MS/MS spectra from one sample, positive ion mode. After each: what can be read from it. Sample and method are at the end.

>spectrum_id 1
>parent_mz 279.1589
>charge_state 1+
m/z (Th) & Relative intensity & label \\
121.1016 & 27 &  \\
149.0233 & 1000 & C8H5O3+ \\
220.9721 & 39 &  \\
252.9289 & 78 &  \\
261.1819 & 26 &  \\
262.1801 & 114 &  \\
265.9748 & 29 &  \\
-> [M+H]+ of C16H22O4; a weak lead is Dibutyl phthalate, CCCCOC(=O)c1ccccc1C(=O)OCCCC or something close to it. Confidence 0.50. tR 2.9 min.
Candidates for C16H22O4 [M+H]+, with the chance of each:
  Dibutyl phthalate, CCCCOC(=O)c1ccccc1C(=O)OCCCC 0.50
  Diisobutyl phthalate, CC(C)COC(=O)c1ccccc1C(=O)OCC(C)C 0.07
  MEHP, CCCCC(CC)COC(=O)c1ccccc1C(=O)O 0.05
  none of these 0.38

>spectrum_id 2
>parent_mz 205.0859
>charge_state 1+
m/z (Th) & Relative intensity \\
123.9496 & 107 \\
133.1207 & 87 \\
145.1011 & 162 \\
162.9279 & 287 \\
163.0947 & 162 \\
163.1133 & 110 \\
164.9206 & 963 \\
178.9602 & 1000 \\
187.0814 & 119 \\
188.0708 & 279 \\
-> Likely inorganic or metal-containing ion. Confidence 0.80. tR 3.0 min.

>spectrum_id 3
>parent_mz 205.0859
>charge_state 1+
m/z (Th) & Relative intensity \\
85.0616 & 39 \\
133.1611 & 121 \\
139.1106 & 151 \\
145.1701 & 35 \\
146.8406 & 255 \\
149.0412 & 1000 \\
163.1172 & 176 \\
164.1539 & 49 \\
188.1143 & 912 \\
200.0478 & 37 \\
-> Tentative composition C12H13O3+. This scan alone may not settle the call. Some main peaks are unassigned, so the spectrum may be mixed. tR 3.0 min.

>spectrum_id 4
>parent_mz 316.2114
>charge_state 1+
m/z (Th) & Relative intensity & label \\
102.0911 & 84 & C5H12NO+ \\
123.1167 & 27 & C9H15+ \\
159.0653 & 23 & C7H11O4+ \\
176.0917 & 119 & C7H14NO4+ \\
184.1700 & 10 &  \\
216.1230 & 365 & C10H18NO4+ \\
256.1164 & 10 &  \\
256.1628 & 13 &  \\
257.1770 & 7 &  \\
257.8880 & 5 &  \\
260.1497 & 13 &  \\
316.2116 & 1000 & precursor \\
-> [M+H]+ of C16H29NO5; best candidate, uncertain: COC(=O)CCC(=O)OCCN1C(C)(C)CC(O)CC1(C)C. Confidence 0.64. tR 3.0 min.
Candidates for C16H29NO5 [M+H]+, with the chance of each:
  COC(=O)CCC(=O)OCCN1C(C)(C)CC(O)CC1(C)C 0.64
  C=C(CC(=O)OC)OOCCN1C(C)(C)CC(O)CC1(C)C 0.06
  COC(=O)CCC(=O)OCCN1C(C)(C)CCC(O)C1(C)C 0.03
  none of these 0.27

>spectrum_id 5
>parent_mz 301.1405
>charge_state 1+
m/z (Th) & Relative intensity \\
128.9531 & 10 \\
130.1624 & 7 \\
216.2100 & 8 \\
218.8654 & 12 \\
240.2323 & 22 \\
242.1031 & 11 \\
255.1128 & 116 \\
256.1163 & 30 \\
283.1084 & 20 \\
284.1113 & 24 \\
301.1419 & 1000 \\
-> The ion is C16H22NaO4+. This ion alone may not settle the call. tR 3.1 min.

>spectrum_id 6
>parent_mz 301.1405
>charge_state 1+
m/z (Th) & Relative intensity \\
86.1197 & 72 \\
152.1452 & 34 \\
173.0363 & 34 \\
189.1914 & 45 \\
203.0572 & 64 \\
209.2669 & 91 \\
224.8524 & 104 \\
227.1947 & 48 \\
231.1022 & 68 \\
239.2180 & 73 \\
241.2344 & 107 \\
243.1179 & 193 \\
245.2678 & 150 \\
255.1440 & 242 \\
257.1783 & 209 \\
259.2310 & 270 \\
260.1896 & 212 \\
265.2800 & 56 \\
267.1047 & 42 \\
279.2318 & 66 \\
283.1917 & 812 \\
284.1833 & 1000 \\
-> The ion is C16H22NaO4+. This ion alone may not settle the call. Some main peaks are unassigned, so the spectrum may be mixed. tR 3.1 min.

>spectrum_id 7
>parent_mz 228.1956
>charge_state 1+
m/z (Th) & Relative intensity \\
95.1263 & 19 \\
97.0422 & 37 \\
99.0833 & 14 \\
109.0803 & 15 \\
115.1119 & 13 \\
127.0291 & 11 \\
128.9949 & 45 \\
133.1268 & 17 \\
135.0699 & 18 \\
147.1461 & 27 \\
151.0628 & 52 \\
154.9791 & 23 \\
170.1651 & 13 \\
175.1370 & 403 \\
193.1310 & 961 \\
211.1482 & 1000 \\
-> The ion is C13H26NO2+. This scan alone may not settle the call. Some main peaks are unassigned, so the spectrum may be mixed. tR 3.1 min.

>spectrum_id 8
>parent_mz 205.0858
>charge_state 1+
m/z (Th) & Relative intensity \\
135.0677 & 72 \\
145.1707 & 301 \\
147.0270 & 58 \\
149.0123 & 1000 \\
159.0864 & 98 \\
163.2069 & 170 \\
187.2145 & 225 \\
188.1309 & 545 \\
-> Tentative composition C12H13O3+. This scan alone may not settle the call. Some main peaks are unassigned, so the spectrum may be mixed. tR 3.2 min.

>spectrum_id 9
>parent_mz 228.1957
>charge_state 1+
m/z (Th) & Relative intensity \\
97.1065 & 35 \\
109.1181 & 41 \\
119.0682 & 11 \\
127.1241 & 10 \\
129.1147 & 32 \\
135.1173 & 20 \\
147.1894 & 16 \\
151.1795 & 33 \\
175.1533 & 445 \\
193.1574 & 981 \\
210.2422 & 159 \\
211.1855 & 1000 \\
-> Tentative composition C13H26NO2+. Some main peaks are unassigned, so the spectrum may be mixed. tR 3.3 min.

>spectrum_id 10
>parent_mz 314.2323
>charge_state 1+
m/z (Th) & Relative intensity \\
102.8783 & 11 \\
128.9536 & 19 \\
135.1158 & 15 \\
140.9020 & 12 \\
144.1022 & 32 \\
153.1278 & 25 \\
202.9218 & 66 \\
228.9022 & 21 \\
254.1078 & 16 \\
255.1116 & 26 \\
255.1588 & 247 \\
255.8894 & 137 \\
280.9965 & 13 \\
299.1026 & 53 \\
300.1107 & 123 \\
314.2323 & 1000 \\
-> Tentative composition C17H32NO4+. This scan alone may not settle the call. tR 3.3 min.

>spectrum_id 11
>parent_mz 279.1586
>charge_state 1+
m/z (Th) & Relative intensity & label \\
149.0232 & 1000 & C8H5O3+ \\
162.9276 & 35 &  \\
234.9182 & 31 &  \\
252.9286 & 127 &  \\
253.9622 & 41 &  \\
261.2180 & 41 &  \\
262.1791 & 143 &  \\
273.9082 & 28 &  \\
-> Ion C16H23O4+, likely [M+H]+ of C16H22O4; structure open. This scan alone may not settle the call. Confidence 0.91. tR 3.3 min.
Candidates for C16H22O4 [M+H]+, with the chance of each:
  Dibutyl phthalate, CCCCOC(=O)c1ccccc1C(=O)OCCCC 0.30
  Diisobutyl phthalate, CC(C)COC(=O)c1ccccc1C(=O)OCC(C)C 0.10
  MEHP, CCCCC(CC)COC(=O)c1ccccc1C(=O)O 0.07
  Octyl hydrogen phthalate, CCCCCCCCOC(=O)c1ccccc1C(=O)O 0.05
  none of these 0.48

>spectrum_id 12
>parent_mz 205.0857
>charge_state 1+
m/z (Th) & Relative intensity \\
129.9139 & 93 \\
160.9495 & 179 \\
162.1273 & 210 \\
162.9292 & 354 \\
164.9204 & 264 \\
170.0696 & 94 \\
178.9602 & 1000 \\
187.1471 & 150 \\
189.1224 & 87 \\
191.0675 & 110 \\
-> Likely inorganic or metal-containing ion. Confidence 0.80. tR 3.4 min.

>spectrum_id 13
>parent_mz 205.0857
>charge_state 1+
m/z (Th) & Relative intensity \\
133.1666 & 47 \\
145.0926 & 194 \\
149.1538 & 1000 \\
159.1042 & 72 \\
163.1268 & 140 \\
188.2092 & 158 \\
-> Tentative composition C12H13O3+. This scan alone may not settle the call. Some main peaks are unassigned, so the spectrum may be mixed. tR 3.4 min.

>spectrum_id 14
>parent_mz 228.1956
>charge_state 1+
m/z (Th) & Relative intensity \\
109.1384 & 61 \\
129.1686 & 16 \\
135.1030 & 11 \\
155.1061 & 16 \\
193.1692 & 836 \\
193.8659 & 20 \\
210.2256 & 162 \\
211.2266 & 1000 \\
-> The ion is C13H26NO2+. This scan alone may not settle the call. Some main peaks are unassigned, so the spectrum may be mixed. tR 3.5 min.

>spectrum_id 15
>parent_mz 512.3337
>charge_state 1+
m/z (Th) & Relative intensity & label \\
104.1068 & 300 & C5H14NO+ \\
184.0733 & 1000 & C5H15NO4P+ \\
258.1098 & 19 &  \\
311.2582 & 15 &  \\
494.3240 & 93 & C24H49NO7P+ \\
512.3344 & 284 & precursor \\
-> Tentatively the lipid LPC 16:0;O (C24H50NO8P, [M+H]+). Confidence 0.99. tR 3.5 min.

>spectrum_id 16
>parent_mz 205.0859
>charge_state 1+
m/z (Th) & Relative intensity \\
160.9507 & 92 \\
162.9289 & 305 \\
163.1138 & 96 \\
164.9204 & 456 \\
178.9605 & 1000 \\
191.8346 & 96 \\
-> Likely inorganic or metal-containing ion. Confidence 0.80. tR 3.6 min.

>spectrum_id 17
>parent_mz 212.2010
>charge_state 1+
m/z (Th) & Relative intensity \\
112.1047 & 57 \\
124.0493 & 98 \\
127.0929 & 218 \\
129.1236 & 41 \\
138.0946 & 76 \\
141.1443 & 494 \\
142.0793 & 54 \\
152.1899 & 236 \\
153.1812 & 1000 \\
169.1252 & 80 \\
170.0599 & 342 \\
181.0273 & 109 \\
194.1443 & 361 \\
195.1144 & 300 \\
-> Tentative composition C13H26NO+. This scan alone may not settle the call. Some main peaks are unassigned, so the spectrum may be mixed. tR 3.6 min.

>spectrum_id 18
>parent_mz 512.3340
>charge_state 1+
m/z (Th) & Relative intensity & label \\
104.1067 & 323 & C5H14NO+ \\
121.0591 & 12 &  \\
128.9537 & 28 &  \\
142.1003 & 13 &  \\
144.9250 & 12 &  \\
164.9199 & 32 &  \\
184.0732 & 1000 & C5H15NO4P+ \\
206.0636 & 12 &  \\
255.2691 & 13 &  \\
258.1065 & 17 &  \\
292.0946 & 11 &  \\
298.3093 & 14 &  \\
311.2597 & 26 &  \\
494.3230 & 84 & C24H49NO7P+ \\
512.3343 & 300 & precursor \\
-> Tentatively the lipid LPC 16:0;O (C24H50NO8P, [M+H]+). Confidence 0.99. tR 3.7 min.

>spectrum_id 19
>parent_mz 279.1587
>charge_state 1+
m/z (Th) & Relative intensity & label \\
95.0854 & 39 &  \\
104.8606 & 26 &  \\
109.1012 & 34 &  \\
149.0232 & 1000 & C8H5O3+ \\
162.9295 & 66 &  \\
170.9246 & 36 &  \\
196.9044 & 28 &  \\
212.9379 & 42 &  \\
220.9698 & 43 &  \\
252.9285 & 131 &  \\
253.9608 & 43 &  \\
261.2186 & 32 &  \\
262.1804 & 139 &  \\
-> Ion C16H23O4+, likely [M+H]+ of C16H22O4; structure open. This scan alone may not settle the call. Confidence 0.91. tR 3.8 min.
Candidates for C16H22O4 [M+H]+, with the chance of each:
  Dibutyl phthalate, CCCCOC(=O)c1ccccc1C(=O)OCCCC 0.30
  Diisobutyl phthalate, CC(C)COC(=O)c1ccccc1C(=O)OCC(C)C 0.10
  MEHP, CCCCC(CC)COC(=O)c1ccccc1C(=O)O 0.07
  Octyl hydrogen phthalate, CCCCCCCCOC(=O)c1ccccc1C(=O)O 0.05
  none of these 0.48

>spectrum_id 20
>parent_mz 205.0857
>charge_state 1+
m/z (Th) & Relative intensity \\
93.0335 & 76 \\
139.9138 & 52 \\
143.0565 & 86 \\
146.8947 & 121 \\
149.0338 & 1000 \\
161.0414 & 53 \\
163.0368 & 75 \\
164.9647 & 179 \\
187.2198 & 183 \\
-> Tentative composition C12H13O3+. This scan alone may not settle the call. Some main peaks are unassigned, so the spectrum may be mixed. tR 3.8 min.

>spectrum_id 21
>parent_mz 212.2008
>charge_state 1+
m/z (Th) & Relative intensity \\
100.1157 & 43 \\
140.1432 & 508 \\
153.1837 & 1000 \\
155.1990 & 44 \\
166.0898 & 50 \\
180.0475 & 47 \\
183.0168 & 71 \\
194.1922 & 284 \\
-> Tentative composition C13H26NO+. Some main peaks are unassigned, so the spectrum may be mixed. tR 3.9 min.

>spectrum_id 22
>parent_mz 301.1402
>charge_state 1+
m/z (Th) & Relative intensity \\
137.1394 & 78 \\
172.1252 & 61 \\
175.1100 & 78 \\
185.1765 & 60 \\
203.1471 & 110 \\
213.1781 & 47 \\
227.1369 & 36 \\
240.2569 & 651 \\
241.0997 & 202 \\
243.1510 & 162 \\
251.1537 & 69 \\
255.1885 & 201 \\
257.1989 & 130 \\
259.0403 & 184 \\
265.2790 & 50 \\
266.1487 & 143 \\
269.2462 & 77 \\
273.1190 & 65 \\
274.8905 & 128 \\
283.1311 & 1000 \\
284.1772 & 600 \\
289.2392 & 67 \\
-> Tentative composition C16H22NaO4+. Some main peaks are unassigned, so the spectrum may be mixed. tR 4.0 min.

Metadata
Instrument: LTQ Velos ETD
Run type: pooled QC
Method: LC-MS/MS lipidomics positive mode
Data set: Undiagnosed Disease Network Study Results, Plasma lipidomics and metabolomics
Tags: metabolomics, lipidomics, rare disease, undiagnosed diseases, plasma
